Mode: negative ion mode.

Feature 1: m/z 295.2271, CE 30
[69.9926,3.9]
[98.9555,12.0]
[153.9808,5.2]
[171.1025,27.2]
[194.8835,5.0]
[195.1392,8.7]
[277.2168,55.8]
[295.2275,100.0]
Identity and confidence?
A weak lead: FA 18:2;O, C18H32O3, [M-H]-. Elutes at 321 s.
Annotated peaks: 295.2275 C18H31O3- (precursor); 277.2168 C18H29O2- loss of H2O; 195.1392 C12H19O2-; 171.1025 C9H15O3-

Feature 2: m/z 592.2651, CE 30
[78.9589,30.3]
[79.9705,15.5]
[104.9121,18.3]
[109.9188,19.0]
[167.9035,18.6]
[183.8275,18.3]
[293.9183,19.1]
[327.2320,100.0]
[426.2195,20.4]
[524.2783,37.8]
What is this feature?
A weak lead: LPE 22:6, C27H44NO7P, [M-H+HCOONa]-. Another ion of the same compound would help confirm this. Elutes at 322 s.
Annotated peaks: 524.2783 C27H43NO7P- loss of CHNaO2; 426.2195 C25H33NO3P-; 327.2320 C22H31O2-; 78.9589 O3P-

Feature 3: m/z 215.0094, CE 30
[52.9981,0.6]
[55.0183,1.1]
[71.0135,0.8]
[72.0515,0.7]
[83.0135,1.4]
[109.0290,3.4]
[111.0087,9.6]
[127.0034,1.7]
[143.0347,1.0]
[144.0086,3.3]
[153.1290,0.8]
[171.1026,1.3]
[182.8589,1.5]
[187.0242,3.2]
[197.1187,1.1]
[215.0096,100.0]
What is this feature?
Ion formula probably C10H3N2O4-. Elutes at 324 s.

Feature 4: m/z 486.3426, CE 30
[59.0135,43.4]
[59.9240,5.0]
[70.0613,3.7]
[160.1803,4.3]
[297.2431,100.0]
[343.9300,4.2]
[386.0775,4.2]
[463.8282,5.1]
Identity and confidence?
Ion formula probably C26H48NO7-. Elutes at 326 s.
Annotated peaks: 297.2431 C18H33O3-; 59.0135 C2H3O2-

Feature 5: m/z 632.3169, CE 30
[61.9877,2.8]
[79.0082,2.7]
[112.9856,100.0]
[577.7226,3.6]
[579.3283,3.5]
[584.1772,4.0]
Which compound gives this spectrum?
Ion formula probably C28H52NNaO11P-. Another ion of the same compound would help confirm this. Elutes at 328 s.
Annotated peaks: 112.9856 C2H2NaO4-

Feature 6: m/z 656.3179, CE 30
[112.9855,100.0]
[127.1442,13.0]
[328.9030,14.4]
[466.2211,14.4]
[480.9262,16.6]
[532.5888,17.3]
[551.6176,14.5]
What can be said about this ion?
Ion formula probably C30H52NNaO11P-. Another ion of the same compound would help confirm this. Elutes at 328 s.
Annotated peaks: 466.2211 C20H37NO9P-; 112.9855 C2H2NaO4-

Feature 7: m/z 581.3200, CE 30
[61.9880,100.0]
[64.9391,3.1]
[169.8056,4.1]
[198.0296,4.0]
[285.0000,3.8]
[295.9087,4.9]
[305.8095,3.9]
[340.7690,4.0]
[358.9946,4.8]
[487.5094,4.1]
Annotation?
Formula candidates: C26H50N2O10P- (50% of fragment height). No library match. Elutes at 329 s.

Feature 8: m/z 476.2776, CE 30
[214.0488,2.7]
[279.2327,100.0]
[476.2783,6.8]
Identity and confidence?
Probably LPE 18:2, C23H44NO7P, as [M-H]-. Elutes at 329 s.
Annotated peaks: 476.2783 C23H43NO7P- (precursor); 279.2327 C18H31O2-

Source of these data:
MS platform: Thermo Q Exactive Orbitrap
Preparation in this study: Heart tissue (15 mg) extracted with 90% isopropanol, dried, reconstituted in acetonitrile/isopropanol/water with Splash Lipidomix standards. C18 reversed-phase UHPLC, Q Exactive Orbitrap, data-dependent MS/MS, positive and negative mode in separate runs.
Run details: method: negative mode; run type: pooled QC; material: Heart; treatment: Control Diet; chromatography: Reversed phase; Imtakt Cadenza CD-C18 (150 x 2.1mm, 3um)
Dataset: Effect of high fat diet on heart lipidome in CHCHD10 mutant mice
